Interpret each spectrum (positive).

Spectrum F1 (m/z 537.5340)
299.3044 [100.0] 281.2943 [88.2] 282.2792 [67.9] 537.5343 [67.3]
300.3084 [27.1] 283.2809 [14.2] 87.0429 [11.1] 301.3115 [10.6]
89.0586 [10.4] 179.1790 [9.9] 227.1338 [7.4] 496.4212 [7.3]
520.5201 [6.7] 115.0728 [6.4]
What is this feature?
Tentatively N-[2-(hexadecanoylamino)ethyl]hexadecanamide, CCCCCCCCCCCCCCCC(=O)NCCNC(=O)CCCCCCCCCCCCCCC or a related isomer (C34H68N2O2, [M+H]+). Elutes at 11.3 min.
Candidates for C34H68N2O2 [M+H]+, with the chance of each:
  N-[2-(hexadecanoylamino)ethyl]hexadecanamide, CCCCCCCCCCCCCCCC(=O)NCCNC(=O)CCCCCCCCCCCCCCC (0.63)
  other (0.37)
Peak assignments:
  87.0429 C4H7O2+
  179.1790 C13H23+
  281.2943 C18H37N2+
  282.2792 C18H36NO+
  299.3044 C18H39N2O+
  537.5343 precursor

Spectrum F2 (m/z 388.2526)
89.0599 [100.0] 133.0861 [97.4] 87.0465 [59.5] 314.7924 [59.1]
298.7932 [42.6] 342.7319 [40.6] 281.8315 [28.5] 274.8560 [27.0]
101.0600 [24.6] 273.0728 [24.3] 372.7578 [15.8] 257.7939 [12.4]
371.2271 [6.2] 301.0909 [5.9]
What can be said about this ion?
[M+NH4]+ of C16H34O9, probably Octaethylene glycol, OCCOCCOCCOCCOCCOCCOCCOCCO. Some main peaks are unassigned, so the spectrum may be mixed. Elutes at 11.9 min.

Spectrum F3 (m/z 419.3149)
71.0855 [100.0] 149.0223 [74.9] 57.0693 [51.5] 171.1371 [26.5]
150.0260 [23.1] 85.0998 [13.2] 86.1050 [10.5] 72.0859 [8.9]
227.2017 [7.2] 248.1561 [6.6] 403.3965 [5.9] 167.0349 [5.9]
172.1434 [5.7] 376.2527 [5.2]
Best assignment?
Ion C26H43O4+, likely [M+H]+ of C26H42O4; structure open. A better scan would help confirm this. Elutes at 10.6 min.
Candidates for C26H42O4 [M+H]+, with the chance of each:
  Diisononyl phthalate, CC(C)CCCCCCOC(=O)c1ccccc1C(=O)OCCCCCCC(C)C (0.07)
  Octyl decyl phthalate, CCCCCCCCCCOC(=O)c1ccccc1C(=O)OCCCCCCCC (0.04)
  Dinonyl phthalate, CCCCCCCCCOC(=O)c1ccccc1C(=O)OCCCCCCCCC (0.04)
  other (0.85)
Peak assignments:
  57.0693 C4H9+
  71.0855 C5H11+
  149.0223 C8H5O3+
  171.1371 C10H19O2+

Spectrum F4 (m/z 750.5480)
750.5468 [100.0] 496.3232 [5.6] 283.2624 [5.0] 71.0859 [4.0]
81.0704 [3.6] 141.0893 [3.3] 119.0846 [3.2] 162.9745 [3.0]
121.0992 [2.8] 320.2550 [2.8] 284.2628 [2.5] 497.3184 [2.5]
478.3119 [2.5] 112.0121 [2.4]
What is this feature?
Tentative composition C41H77NNaO9+. Elutes at 11.1 min.
Peak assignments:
  71.0859 C5H11+
  81.0704 C6H9+
  119.0846 C9H11+
  141.0893 C6H14NaO2+
  162.9745 C3HNO7+•
  283.2624 C18H35O2+
  320.2550 C18H35NNaO2+
  478.3119 C25H45NNaO6+
  750.5468 precursor

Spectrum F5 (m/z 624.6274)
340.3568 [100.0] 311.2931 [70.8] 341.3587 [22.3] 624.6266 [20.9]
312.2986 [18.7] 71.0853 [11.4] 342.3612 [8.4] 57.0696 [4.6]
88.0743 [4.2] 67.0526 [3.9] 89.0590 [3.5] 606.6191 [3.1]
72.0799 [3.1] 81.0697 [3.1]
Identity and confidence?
Tentatively 2-[2-hydroxyethyl(octadecyl)amino]ethyl octadecanoate, CCCCCCCCCCCCCCCCCCN(CCO)CCOC(=O)CCCCCCCCCCCCCCCCC or a related isomer (C40H81NO3, [M+H]+). Elutes at 11.4 min.
Candidates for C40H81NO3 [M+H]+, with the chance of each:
  2-[2-hydroxyethyl(octadecyl)amino]ethyl octadecanoate, CCCCCCCCCCCCCCCCCCN(CCO)CCOC(=O)CCCCCCCCCCCCCCCCC (0.40)
  other (0.60)
Peak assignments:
  57.0696 C4H9+
  71.0853 C5H11+
  311.2931 C20H39O2+
  340.3568 C22H46NO+
  624.6266 precursor

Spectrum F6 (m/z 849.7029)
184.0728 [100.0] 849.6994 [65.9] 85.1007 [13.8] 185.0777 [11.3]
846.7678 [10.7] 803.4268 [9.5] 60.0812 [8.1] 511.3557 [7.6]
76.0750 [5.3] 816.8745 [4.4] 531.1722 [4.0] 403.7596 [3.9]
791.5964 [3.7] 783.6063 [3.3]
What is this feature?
Ion formula C47H98N2O8P+; adduct and structure open. Class: Glycerophospholipids. A better scan would help confirm this. Elutes at 11.6 min.
Peak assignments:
  60.0812 C3H10N+
  76.0750 C3H10NO+
  85.1007 C6H13+
  184.0728 C5H15NO4P+
  849.6994 precursor

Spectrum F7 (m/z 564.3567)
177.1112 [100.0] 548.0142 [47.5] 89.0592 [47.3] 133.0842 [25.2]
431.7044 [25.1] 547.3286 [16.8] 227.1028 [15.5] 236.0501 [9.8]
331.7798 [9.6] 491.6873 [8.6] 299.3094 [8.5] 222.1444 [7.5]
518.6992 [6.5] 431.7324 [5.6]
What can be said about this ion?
[M+NH4]+ of C24H50O13, probably dodecaethylene glycol, OCCOCCOCCOCCOCCOCCOCCOCCOCCOCCOCCOCCO. Elutes at 12.0 min.
Candidates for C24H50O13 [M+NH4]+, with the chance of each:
  dodecaethylene glycol, OCCOCCOCCOCCOCCOCCOCCOCCOCCOCCOCCOCCO (0.83)
  other (0.17)
Peak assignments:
  89.0592 C4H9O2+ (piece *CCOCCO)
  177.1112 C8H17O4+ (piece *CCOCCOCCOCCO)
  547.3286 C24H51O13+

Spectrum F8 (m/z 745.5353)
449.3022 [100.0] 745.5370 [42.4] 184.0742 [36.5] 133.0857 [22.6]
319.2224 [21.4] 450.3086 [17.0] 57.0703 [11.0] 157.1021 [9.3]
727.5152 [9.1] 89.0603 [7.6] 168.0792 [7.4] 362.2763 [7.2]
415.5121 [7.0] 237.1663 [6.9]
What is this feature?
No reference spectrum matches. Formula: undetermined. Low-mass fragments fit 89.0603 C4H9O2+, 57.0703 C4H9+. Elutes at 11.5 min.

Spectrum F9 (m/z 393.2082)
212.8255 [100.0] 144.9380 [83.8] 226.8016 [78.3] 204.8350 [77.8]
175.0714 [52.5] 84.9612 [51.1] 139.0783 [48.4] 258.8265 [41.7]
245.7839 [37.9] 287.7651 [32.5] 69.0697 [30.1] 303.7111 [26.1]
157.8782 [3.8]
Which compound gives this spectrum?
Ion formula C16H34NaO9+; adduct and structure open. This ion alone may not settle the call. Some main peaks are unassigned, so the spectrum may be mixed. Elutes at 11.9 min.

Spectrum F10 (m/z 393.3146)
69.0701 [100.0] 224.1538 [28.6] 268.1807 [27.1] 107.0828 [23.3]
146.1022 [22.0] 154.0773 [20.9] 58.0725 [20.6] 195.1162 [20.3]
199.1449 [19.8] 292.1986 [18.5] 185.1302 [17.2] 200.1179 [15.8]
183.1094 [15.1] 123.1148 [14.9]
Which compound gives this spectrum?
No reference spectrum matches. Tentative formulas, best first: C28H41O+ 0.16. Low-mass fragments fit 69.0701 C5H9+. Elutes at 11.2 min.

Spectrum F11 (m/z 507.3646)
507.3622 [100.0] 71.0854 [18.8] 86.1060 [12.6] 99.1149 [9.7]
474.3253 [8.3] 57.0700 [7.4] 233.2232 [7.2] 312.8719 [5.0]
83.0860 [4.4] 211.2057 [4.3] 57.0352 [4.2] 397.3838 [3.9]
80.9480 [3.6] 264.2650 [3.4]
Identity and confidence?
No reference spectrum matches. Formula: undetermined. Low-mass fragments fit 83.0860 C6H11+, 71.0854 C5H11+, 57.0700 C4H9+. Elutes at 10.4 min.

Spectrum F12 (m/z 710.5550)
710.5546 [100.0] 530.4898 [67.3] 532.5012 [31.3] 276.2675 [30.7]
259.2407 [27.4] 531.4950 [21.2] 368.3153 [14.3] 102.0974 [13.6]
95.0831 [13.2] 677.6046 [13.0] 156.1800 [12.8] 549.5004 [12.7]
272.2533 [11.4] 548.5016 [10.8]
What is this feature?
A weak lead: HexCer 35:3;O2, C41H75NO8, [M+H]+. Elutes at 11.1 min.
Peak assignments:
  259.2407 C19H31+
  276.2675 C19H34N+
  368.3153 C22H42NO3+
  532.5012 C39H64+•
  548.5016 C35H66NO3+
  549.5004 C39H65O+
  710.5546 precursor

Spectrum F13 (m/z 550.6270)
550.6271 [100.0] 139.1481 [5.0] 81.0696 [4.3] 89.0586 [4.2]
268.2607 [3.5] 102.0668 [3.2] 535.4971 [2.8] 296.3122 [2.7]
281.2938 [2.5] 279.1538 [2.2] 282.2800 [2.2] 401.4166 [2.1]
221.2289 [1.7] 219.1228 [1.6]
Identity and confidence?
Tentative composition C38H80N+. Elutes at 11.2 min.

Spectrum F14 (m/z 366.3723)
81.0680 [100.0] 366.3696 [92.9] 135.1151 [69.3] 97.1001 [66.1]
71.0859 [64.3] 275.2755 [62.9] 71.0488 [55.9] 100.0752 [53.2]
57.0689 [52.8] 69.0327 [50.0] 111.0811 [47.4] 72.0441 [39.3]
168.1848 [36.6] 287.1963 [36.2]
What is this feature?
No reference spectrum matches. Formula: undetermined. Low-mass fragments fit 111.0811 C7H11O+, 97.1001 C7H13+, 72.0441 C3H6NO+, 71.0859 C5H11+, 57.0689 C4H9+. Elutes at 11.2 min.

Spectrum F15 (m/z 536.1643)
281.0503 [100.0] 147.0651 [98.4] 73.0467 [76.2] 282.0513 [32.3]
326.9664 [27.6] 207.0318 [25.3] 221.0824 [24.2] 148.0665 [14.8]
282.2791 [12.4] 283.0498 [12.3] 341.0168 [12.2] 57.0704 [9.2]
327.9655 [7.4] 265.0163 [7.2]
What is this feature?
Likely siloxane background ion. Elutes at 10.8 min.

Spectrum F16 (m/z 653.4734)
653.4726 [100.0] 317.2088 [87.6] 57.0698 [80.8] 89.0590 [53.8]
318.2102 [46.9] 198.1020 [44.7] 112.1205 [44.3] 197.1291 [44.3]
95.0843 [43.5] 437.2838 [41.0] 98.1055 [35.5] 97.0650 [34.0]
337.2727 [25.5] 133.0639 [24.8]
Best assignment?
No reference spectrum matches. Formula: undetermined. Low-mass fragments fit 97.0650 C6H9O+, 89.0590 C4H9O2+, 57.0698 C4H9+. Often a marker: 89.0590 (polyethylene glycol unit); isomers are possible. Elutes at 11.4 min.

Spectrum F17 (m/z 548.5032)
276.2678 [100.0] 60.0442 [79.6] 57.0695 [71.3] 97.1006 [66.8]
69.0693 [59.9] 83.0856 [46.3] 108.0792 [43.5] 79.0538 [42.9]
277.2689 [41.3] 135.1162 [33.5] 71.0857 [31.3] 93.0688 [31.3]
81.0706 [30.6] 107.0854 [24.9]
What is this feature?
Tentative composition C35H66NO3+. This spectrum alone may not be enough to confirm it. Elutes at 11.0 min.
Peak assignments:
  57.0695 C4H9+
  69.0693 C5H9+
  71.0857 C5H11+
  79.0538 C6H7+
  81.0706 C6H9+
  83.0856 C6H11+
  93.0688 C7H9+
  97.1006 C7H13+
  107.0854 C8H11+
  135.1162 C10H15+
  276.2678 C19H34N+

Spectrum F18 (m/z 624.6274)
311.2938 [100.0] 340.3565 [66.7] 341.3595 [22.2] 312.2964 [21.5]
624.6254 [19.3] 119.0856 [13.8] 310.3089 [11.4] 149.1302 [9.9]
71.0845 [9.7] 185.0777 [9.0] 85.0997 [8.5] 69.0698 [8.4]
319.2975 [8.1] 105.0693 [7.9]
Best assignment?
Ion C40H82NO3+, likely [M+H]+ of C40H81NO3; structure open. Elutes at 10.7 min.
Candidates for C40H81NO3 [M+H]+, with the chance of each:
  2-[2-hydroxyethyl(octadecyl)amino]ethyl octadecanoate, CCCCCCCCCCCCCCCCCCN(CCO)CCOC(=O)CCCCCCCCCCCCCCCCC (0.52)
  other (0.48)
Peak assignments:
  69.0698 C5H9+
  71.0845 C5H11+
  105.0693 C8H9+
  119.0856 C9H11+
  310.3089 C20H40NO+
  311.2938 C20H39O2+
  319.2975 C22H39O+
  340.3565 C22H46NO+
  624.6254 precursor

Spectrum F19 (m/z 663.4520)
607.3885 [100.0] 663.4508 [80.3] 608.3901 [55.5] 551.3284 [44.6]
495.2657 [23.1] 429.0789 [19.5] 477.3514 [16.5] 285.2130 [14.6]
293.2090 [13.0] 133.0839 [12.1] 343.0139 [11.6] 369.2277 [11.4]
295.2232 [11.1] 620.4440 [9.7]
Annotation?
Ion C42H64O4P+, likely [M+H]+ of C42H63O4P; structure open. Elutes at 10.7 min.
Candidates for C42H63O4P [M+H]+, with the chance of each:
  Tris(2,4-di-tert-butylphenyl)phosphate, CC(C)(C)c1ccc(OP(=O)(Oc2ccc(C(C)(C)C)cc2C(C)(C)C)Oc2ccc(C(C)(C)C)cc2C(C)(C)C)c(C(C)(C)C)c1 (0.29)
  other (0.71)
Peak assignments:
  477.3514 C29H50O3P+
  495.2657 C30H40O4P+
  551.3284 C34H48O4P+
  607.3885 C38H56O4P+
  663.4508 precursor

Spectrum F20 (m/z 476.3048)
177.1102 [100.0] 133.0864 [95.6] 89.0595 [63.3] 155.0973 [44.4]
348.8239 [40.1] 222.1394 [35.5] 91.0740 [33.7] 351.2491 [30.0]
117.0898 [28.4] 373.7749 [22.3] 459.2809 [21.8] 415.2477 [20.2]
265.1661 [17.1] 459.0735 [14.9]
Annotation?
Tentative composition C20H46NO11+. Elutes at 11.9 min.

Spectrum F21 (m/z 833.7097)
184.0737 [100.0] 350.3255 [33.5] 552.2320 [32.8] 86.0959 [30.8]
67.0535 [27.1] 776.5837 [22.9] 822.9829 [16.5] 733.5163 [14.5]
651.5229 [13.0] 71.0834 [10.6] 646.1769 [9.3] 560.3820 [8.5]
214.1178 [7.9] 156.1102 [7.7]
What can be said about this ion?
Ion C47H98N2O7P+, likely [M+NH4]+ of C47H94NO7P; structure open. Elutes at 11.8 min.
Peak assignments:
  67.0535 C5H7+
  86.0959 C5H12N+
  184.0737 C5H15NO4P+

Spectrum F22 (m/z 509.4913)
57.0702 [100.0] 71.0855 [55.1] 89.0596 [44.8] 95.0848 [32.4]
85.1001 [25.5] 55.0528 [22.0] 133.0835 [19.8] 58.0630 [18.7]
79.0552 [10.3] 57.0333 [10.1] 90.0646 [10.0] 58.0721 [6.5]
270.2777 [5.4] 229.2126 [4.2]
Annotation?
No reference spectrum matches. Formula: undetermined. Low-mass fragments fit 95.0848 C7H11+, 89.0596 C4H9O2+, 85.1001 C6H13+, 79.0552 C6H7+, 71.0855 C5H11+, 57.0702 C4H9+, 57.0333 C3H5O+. Often a marker: 89.0596 (polyethylene glycol unit); isomers are possible. Elutes at 11.5 min.

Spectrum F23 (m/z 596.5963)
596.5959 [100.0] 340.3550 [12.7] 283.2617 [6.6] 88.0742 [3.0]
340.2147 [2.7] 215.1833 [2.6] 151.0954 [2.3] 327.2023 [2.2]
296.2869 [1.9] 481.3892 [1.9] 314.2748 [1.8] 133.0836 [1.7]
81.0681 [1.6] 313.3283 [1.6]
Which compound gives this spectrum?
Tentative composition C38H78NO3+. Elutes at 10.7 min.

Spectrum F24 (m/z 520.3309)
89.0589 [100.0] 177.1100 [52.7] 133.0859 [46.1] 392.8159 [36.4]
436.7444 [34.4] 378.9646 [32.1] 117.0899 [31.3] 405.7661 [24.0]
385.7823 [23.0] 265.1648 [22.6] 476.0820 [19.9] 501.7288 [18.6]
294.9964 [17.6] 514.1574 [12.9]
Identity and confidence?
[M+NH4]+ of C22H46O12, probably undecaethylene glycol, OCCOCCOCCOCCOCCOCCOCCOCCOCCOCCOCCO. Some main peaks are unassigned, so the spectrum may be mixed. Elutes at 12.0 min.

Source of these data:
Source: Tolypocladium inflatum
Mass spectrometer: 6545 Q-TOF LC/MS
Preparation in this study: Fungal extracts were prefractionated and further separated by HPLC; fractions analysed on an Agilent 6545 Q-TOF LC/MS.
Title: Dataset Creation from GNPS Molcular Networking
